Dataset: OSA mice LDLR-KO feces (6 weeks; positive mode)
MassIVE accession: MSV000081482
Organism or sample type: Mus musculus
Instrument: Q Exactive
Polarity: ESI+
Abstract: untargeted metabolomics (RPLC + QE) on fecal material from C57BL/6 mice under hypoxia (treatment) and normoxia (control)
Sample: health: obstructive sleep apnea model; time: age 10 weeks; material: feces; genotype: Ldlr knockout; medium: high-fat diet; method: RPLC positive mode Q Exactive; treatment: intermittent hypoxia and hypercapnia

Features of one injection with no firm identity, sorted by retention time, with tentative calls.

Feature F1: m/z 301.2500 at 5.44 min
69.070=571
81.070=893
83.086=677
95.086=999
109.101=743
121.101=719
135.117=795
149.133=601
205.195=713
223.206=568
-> Low-mass fragments fit 135.117 C10H15+, 109.101 C8H13+, 95.086 C7H11+, 83.086 C6H11+, 81.070 C6H9+. Ranked ion formulas (unconfirmed): C16H33N2O3+ (score 0.31, explains 96%). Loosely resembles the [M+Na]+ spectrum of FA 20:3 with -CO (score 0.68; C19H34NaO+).

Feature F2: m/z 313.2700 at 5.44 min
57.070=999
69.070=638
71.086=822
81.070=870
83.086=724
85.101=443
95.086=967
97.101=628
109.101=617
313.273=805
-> Low-mass fragments fit 95.086 C7H11+, 83.086 C6H11+, 81.070 C6H9+, 71.086 C5H11+, 57.070 C4H9+.

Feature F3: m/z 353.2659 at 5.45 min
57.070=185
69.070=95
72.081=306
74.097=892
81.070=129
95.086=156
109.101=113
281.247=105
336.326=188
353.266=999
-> Tentative composition C21H37O4+. This spectrum alone may not be enough to confirm it.

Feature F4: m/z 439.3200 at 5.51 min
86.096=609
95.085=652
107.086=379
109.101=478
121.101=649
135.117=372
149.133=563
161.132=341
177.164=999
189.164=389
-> Low-mass fragments fit 149.133 C11H17+, 109.101 C8H13+, 107.086 C8H11+, 95.085 C7H11+, 86.096 C5H12N+.

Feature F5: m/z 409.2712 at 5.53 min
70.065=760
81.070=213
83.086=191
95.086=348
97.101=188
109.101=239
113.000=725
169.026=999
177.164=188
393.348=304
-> Low-mass fragments fit 109.101 C8H13+, 95.086 C7H11+, 83.086 C6H11+, 81.070 C6H9+, 70.065 C4H8N+.

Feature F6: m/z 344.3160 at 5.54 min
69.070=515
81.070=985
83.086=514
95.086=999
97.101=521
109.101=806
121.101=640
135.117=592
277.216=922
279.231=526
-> Tentative composition C20H42NO3+.

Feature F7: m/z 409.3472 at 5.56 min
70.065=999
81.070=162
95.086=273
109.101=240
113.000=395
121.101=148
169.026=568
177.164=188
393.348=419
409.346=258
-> Low-mass fragments fit 109.101 C8H13+, 95.086 C7H11+, 81.070 C6H9+, 70.065 C4H8N+.

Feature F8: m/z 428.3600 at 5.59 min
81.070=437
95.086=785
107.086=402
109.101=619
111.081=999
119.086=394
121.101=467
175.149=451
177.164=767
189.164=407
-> Low-mass fragments fit 119.086 C9H11+, 109.101 C8H13+, 107.086 C8H11+, 95.086 C7H11+, 81.070 C6H9+. Ranked ion formulas (unconfirmed): C27H46N3O+ (score 0.57, explains 100%). If right, neutral C27H45N3O, [M+H]+.
